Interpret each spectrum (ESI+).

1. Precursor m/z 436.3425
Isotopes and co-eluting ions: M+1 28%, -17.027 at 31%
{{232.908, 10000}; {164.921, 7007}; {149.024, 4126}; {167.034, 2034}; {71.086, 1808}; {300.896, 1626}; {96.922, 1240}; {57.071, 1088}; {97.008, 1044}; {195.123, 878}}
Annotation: Best ion formula, uncertain: C26H46NO4+. Much of the strong signal is not assigned to this ion. tR 249 s. Energy setting: 27.5.

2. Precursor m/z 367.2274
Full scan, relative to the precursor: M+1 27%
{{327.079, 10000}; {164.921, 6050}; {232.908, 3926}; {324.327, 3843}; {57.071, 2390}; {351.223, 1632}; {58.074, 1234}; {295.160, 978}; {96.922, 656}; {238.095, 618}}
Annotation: Best ion formula, uncertain: C24H31O3+. This ion alone may not settle the call. Much of the strong signal is not assigned to this ion. tR 246 s. Energy setting: 27.5.

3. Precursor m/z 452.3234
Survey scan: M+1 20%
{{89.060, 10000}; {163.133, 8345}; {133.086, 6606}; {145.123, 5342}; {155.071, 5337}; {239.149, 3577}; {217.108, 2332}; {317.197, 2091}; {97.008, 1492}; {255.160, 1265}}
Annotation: Likely Bis[2-(2-butoxyethoxy)ethyl] hexandioate, CCCCOCCOCCOC(=O)CCCCC(=O)OCCOCCOCCCC (C22H42O8, [M+NH4]+). tR 240 s. Energy setting: 27.5.
Peaks: 89.060: C4H9O2+; 133.086: C6H13O3+; 145.123: C8H17O2+ (*CCOCCOCCCC); 155.071: C8H11O3+; 163.133: C8H19O3+ (*OCCOCCOCCCC); 217.108: C10H17O5+; 239.149: C10H23O6+
Ranked candidates for C22H42O8 [M+NH4]+: Bis[2-(2-butoxyethoxy)ethyl] hexandioate, CCCCOCCOCCOC(=O)CCCCC(=O)OCCOCCOCCCC: 71%; other: 29%

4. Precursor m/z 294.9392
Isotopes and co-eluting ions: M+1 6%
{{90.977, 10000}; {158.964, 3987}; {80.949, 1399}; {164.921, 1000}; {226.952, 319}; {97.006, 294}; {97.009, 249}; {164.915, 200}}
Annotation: Likely inorganic or metal-containing ion. tR 250 s. Energy setting: 27.5.

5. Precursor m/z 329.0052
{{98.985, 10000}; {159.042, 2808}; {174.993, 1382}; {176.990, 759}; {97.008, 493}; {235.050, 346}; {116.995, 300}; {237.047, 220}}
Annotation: Best ion formula, uncertain: C9H19Cl3O4P+. What was isolated is the M+2 isotope of that ion. tR 243 s. Energy setting: 27.5.

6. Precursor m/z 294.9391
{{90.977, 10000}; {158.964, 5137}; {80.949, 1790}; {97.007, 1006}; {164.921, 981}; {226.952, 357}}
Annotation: Likely inorganic or metal-containing ion. tR 238 s. Energy setting: 27.5.

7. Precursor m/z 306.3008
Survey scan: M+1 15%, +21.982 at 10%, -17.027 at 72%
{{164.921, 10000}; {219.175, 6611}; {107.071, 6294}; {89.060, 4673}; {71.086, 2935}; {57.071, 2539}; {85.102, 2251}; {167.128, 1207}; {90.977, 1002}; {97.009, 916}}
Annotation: Ion C17H40NO3+, likely [M+NH4]+ of C17H36O3; structure open. Much of the strong signal is not assigned to this ion. tR 246 s. Energy setting: 27.5.

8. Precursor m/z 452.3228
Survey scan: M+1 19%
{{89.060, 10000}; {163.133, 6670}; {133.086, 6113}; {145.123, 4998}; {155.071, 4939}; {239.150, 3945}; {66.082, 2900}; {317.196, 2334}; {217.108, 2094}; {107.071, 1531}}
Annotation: Likely Bis[2-(2-butoxyethoxy)ethyl] hexandioate, CCCCOCCOCCOC(=O)CCCCC(=O)OCCOCCOCCCC (C22H42O8, [M+NH4]+). tR 250 s. Energy setting: 27.5.
Peaks: 89.060: C4H9O2+; 107.071: C4H11O3+; 133.086: C6H13O3+; 145.123: C8H17O2+ (*CCOCCOCCCC); 155.071: C8H11O3+; 163.133: C8H19O3+ (*OCCOCCOCCCC); 217.108: C10H17O5+; 239.150: C10H23O6+
Ranked candidates for C22H42O8 [M+NH4]+: Bis[2-(2-butoxyethoxy)ethyl] hexandioate, CCCCOCCOCCOC(=O)CCCCC(=O)OCCOCCOCCCC: 71%; other: 29%

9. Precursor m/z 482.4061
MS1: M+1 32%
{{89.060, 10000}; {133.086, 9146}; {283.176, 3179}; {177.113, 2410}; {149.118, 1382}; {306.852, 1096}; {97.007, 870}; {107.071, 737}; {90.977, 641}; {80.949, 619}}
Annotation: Ion C25H56NO7+, likely [M+NH4]+ of C25H52O7; structure open. Likely class: Organooxygen compounds. tR 243 s. Energy setting: 27.5.
Peaks: 107.071: C4H11O3+; 149.118: C7H17O3+; 283.176: C12H27O7+
Ranked candidates for C25H52O7 [M+NH4]+: CCCCCCCCCCCCCOCCOCCOCCOCCOCCOCCO: 27%; CCCCCCCCCCCC(C)OCCOCCOCCOCCOCCOCCO (in silico): 8%; other: 65%

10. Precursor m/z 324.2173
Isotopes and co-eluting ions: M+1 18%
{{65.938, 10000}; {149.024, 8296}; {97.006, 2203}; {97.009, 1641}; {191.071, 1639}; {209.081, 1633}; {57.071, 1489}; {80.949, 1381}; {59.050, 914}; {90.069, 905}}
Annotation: Ion formula C18H30NO4+; adduct and structure open. This scan alone may not settle the call. Much of the strong signal is not assigned to this ion. tR 248 s. Energy setting: 27.5.

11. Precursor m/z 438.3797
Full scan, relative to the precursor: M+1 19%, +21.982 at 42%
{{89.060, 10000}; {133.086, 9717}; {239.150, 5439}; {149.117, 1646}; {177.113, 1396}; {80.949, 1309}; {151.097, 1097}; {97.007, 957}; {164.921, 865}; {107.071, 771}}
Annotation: Ion C23H52NO6+, likely [M+NH4]+ of C23H48O6; structure open. Likely class: Organooxygen compounds. tR 245 s. Energy setting: 27.5.
Peaks: 107.071: C4H11O3+; 149.117: C7H17O3+; 151.097: C6H15O4+; 239.150: C10H23O6+
Ranked candidates for C23H48O6 [M+NH4]+: 2-[2-[2-[2-(2-tridecoxyethoxy)ethoxy]ethoxy]ethoxy]ethanol, CCCCCCCCCCCCCOCCOCCOCCOCCOCCO: 13%; CCCCCCCCCCCC(C)OCCOCCOCCOCCOCCO (in silico): 8%; CCCCCCCC(CCCCC)OCCOCCOCCOCCOCCO: 3%; other: 76%

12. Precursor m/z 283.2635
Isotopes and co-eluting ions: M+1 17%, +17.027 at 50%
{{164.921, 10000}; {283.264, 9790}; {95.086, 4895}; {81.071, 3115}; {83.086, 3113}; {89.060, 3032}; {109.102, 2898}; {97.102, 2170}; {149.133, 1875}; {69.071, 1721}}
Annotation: Ion C18H35O2+, likely [M+H]+ of C18H34O2; structure open. tR 236 s. Energy setting: 27.5.
Peaks: 69.071: C5H9+; 81.071: C6H9+; 83.086: C6H11+; 95.086: C7H11+; 97.102: C7H13+; 109.102: C8H13+; 149.133: C11H17+; 283.264: C18H35O2+ precursor

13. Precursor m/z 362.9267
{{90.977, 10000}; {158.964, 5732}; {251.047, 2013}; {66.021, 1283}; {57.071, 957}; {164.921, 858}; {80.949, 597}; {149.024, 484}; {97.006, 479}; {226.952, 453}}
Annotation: Reads as salt cluster ion (C5H5O10Na6+). tR 242 s. Energy setting: 27.5.

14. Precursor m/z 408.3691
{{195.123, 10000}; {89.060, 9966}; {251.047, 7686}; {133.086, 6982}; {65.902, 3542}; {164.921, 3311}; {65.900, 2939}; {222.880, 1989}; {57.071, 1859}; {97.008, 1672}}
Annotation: Best ion formula, uncertain: C22H50NO5+. The spectrum may be mixed. tR 251 s. Energy setting: 27.5.
Peaks: 57.071: C4H9+; 195.123: C8H19O5+
Ranked candidates for C22H46O5 [M+NH4]+: 2-[2-[2-(2-tetradecoxyethoxy)ethoxy]ethoxy]ethanol, CCCCCCCCCCCCCCOCCOCCOCCOCCO: 39%; CCCCCCCCCCCCC(C)OCCOCCOCCOCCO (in silico): 3%; other: 58%

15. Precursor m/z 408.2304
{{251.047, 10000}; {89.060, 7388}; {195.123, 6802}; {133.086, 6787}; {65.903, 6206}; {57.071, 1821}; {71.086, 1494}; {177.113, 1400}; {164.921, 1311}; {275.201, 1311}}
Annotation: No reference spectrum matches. Formula: undetermined. Small ions: 133.086 C6H13O3+, 89.060 C4H9O2+. The spectrum may be mixed. tR 238 s. Energy setting: 27.5.

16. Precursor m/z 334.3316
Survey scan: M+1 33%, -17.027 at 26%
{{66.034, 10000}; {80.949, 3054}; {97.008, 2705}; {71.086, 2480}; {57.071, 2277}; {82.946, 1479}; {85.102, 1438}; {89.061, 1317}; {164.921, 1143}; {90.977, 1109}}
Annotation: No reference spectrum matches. Formula: undetermined. Small ions: 85.102 C6H13+, 66.034 C4H4N+. tR 244 s. Energy setting: 27.5.

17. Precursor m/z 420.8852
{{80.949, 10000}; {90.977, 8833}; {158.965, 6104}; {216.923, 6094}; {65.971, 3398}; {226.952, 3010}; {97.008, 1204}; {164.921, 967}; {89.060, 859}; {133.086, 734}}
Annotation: Likely inorganic or metal-containing ion. tR 243 s. Energy setting: 27.5.

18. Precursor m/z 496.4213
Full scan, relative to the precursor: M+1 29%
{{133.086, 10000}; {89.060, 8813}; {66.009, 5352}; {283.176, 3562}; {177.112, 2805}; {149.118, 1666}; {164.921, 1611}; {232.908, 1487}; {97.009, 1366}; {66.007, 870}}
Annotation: Ion C26H58NO7+, likely [M+NH4]+ of C26H54O7; structure open. tR 249 s. Energy setting: 27.5.
Peaks: 149.118: C7H17O3+; 283.176: C12H27O7+
Ranked candidates for C26H54O7 [M+NH4]+: 3,6,9,12,15,18-Hexaoxadotriacontan-1-ol, CCCCCCCCCCCCCCOCCOCCOCCOCCOCCOCCO: 30%; CCCCCCCCCCCCC(C)OCCOCCOCCOCCOCCOCCO (in silico): 5%; other: 65%

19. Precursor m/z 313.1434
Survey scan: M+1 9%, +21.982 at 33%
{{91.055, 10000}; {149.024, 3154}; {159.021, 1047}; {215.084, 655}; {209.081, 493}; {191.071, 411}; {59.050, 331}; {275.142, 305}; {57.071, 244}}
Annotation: Likely Benzyl butyl phthalate, CCCCOC(=O)c1ccccc1C(=O)OCc1ccccc1 or a close isomer (C19H20O4, [M+H]+). Likely class: Benzene and substituted derivatives. tR 239 s. Energy setting: 27.5.
Peaks: 91.055: C7H7+; 149.024: C8H5O3+; 191.071: C11H11O3+; 209.081: C11H13O4+
Ranked candidates for C19H20O4 [M+H]+: Benzyl butyl phthalate, CCCCOC(=O)c1ccccc1C(=O)OCc1ccccc1: 83%; other: 17%

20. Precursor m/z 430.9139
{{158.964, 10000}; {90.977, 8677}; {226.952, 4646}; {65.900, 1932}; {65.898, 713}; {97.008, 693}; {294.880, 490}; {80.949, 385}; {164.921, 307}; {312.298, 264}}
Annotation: Reads as salt cluster ion (C6H6O12Na7+). tR 238 s. Energy setting: 27.5.

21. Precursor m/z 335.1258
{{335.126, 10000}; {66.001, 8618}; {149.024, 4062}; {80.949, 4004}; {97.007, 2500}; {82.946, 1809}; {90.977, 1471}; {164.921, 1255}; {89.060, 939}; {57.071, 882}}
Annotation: Ion formula C19H20NaO4+; adduct and structure open. This ion alone may not settle the call. Much of the strong signal is not assigned to this ion. The spectrum may be mixed. tR 251 s. Energy setting: 27.5.

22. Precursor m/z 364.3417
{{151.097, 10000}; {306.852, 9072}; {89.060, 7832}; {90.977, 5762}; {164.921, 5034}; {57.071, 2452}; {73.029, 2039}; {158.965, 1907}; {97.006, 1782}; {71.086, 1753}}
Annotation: Tentatively 2-[2-(2-tetradecoxyethoxy)ethoxy]ethanol, CCCCCCCCCCCCCCOCCOCCOCCO or a related isomer (C20H42O4, [M+NH4]+). Much of the strong signal is not assigned to this ion. tR 244 s. Energy setting: 27.5.

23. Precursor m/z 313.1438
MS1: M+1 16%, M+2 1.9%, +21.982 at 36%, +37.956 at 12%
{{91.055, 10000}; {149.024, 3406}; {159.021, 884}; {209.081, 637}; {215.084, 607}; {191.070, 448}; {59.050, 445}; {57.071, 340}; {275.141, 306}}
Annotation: Likely Benzyl butyl phthalate, CCCCOC(=O)c1ccccc1C(=O)OCc1ccccc1 or a close isomer (C19H20O4, [M+H]+). Likely class: Benzene and substituted derivatives. tR 250 s. Energy setting: 27.5.
Peaks: 59.050: C3H7O+; 91.055: C7H7+; 149.024: C8H5O3+; 191.070: C11H11O3+; 209.081: C11H13O4+
Ranked candidates for C19H20O4 [M+H]+: Benzyl butyl phthalate, CCCCOC(=O)c1ccccc1C(=O)OCc1ccccc1: 83%; other: 17%

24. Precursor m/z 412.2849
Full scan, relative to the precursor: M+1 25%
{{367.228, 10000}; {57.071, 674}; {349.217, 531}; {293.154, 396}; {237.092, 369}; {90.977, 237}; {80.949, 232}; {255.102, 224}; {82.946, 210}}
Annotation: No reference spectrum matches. Candidate ion formulas, none certain: C26H38NO3+ (score 0.74, explains 55%). If right, neutral C26H37NO3, [M+H]+. If C26H38NO3+: fragments: 367.228 C24H31O3+, 349.217 C24H29O2+, 57.071 C4H9+. Mass differences fit C2H7N to 367.228. tR 242 s. Energy setting: 27.5.

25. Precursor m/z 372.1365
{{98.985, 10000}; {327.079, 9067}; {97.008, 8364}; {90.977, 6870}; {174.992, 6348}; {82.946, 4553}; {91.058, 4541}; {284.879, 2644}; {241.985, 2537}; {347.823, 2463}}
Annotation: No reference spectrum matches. Candidate ion formulas, none certain: C20H23NO4P+ (score 0.46, explains 39%). Mass differences fit C2H7N to 327.079. The spectrum may be mixed. tR 236 s. Energy setting: 27.5.

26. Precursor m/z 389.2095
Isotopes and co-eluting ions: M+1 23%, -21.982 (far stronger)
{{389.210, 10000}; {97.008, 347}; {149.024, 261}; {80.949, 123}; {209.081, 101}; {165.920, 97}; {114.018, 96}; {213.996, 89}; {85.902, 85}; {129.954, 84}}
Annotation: Ion formula C24H30NaO3+; adduct and structure open. This ion alone may not settle the call. tR 245 s. Energy setting: 27.5.

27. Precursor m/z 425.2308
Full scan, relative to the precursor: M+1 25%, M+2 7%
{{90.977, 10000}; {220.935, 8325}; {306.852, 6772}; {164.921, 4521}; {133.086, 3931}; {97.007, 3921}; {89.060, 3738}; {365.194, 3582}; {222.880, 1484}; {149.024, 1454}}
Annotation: Ion formula C21H38KO6+; adduct and structure open. This ion alone may not settle the call. Much of the strong signal is not assigned to this ion. tR 247 s. Energy setting: 27.5.

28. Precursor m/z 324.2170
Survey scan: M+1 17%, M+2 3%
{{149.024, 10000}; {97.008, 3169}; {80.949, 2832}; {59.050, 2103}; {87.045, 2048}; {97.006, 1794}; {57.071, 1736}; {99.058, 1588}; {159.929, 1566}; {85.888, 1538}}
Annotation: Ion C18H30NO4+, likely [M+NH4]+ of C18H26O4; structure open. Likely class: Benzene and substituted derivatives. This scan alone may not settle the call. tR 237 s. Energy setting: 27.5.
Peaks: 57.071: C4H9+; 59.050: C3H7O+; 87.045: C4H7O2+; 149.024: C8H5O3+

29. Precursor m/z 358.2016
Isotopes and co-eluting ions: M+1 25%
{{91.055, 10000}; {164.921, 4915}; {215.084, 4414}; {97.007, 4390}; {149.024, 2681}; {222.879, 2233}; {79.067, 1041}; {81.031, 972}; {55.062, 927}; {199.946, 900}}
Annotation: Best ion formula, uncertain: C21H28NO4+. This spectrum alone may not be enough to confirm it. tR 237 s. Energy setting: 27.5.

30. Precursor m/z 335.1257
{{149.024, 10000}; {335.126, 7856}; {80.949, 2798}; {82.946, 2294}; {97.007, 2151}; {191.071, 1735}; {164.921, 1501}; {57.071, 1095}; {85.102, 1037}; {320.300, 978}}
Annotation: Likely Benzyl butyl phthalate, CCCCOC(=O)c1ccccc1C(=O)OCc1ccccc1 or a close isomer (C19H20O4, [M+Na]+). Likely class: Benzene and substituted derivatives. This ion alone may not settle the call. The spectrum may be mixed. tR 236 s. Energy setting: 27.5.
Peaks: 57.071: C4H9+; 85.102: C6H13+; 149.024: C8H5O3+; 191.071: C11H11O3+; 335.126: C19H20NaO4+ precursor

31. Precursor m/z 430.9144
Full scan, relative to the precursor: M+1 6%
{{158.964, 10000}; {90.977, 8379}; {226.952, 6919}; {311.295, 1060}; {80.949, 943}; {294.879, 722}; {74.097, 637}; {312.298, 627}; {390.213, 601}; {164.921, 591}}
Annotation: Reads as salt cluster ion (C6H6O12Na7+). tR 248 s. Energy setting: 27.5.

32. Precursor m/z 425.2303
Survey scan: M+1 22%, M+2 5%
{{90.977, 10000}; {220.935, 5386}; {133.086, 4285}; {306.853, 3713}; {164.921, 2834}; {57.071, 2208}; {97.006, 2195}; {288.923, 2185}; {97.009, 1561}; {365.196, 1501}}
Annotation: Ion formula C21H38KO6+; adduct and structure open. This ion alone may not settle the call. Much of the strong signal is not assigned to this ion. tR 237 s. Energy setting: 27.5.

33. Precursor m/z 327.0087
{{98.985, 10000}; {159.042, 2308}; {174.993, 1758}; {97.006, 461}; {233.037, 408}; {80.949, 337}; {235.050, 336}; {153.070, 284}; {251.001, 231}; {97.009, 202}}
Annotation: Best ion formula, uncertain: C9H19Cl3O4P+. tR 243 s. Energy setting: 27.5.

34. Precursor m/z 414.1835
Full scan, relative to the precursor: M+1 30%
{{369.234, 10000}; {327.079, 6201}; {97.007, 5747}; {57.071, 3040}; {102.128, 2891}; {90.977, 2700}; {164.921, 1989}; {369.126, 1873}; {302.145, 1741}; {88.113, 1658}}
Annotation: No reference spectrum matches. Formula: undetermined. Mass differences fit C2H7N to 369.126. Small ions: 102.128 C6H16N+, 88.113 C5H14N+. tR 251 s. Energy setting: 27.5.

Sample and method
Organism or sample type: Homo sapiens
MS platform: Thermo Q Exactive Orbitrap
Preparation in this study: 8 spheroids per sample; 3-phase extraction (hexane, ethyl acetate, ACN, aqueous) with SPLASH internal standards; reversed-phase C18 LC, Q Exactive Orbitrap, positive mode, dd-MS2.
Time: day 0
Method: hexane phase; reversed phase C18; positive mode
Treatment: adipogenic differentiation cocktail
Material: Adipocyte spheroids
Strain: TERT-hWA
Extract: hexane phase
Dataset: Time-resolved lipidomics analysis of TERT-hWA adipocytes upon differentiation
